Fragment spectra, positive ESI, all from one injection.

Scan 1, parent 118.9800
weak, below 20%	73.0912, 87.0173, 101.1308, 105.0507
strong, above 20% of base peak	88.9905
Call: Reads as inorganic or metal-containing ion. This scan alone may not settle the call. (p = 0.78). tR 8.7 min.

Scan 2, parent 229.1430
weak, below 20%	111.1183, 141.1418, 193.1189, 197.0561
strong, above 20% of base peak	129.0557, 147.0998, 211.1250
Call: Ion formula probably C12H21O4+. This scan alone may not settle the call. Much of the strong signal is not assigned to this ion. tR 8.7 min.

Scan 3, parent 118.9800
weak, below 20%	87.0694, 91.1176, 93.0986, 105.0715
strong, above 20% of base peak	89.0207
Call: Reads as inorganic or metal-containing ion. This scan alone may not settle the call. (p = 0.78). tR 8.7 min.

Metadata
Species: Homo sapiens
Instrument: LTQ Orbitrap Velos (Thermo Scientific)
Material: maternal plasma
Data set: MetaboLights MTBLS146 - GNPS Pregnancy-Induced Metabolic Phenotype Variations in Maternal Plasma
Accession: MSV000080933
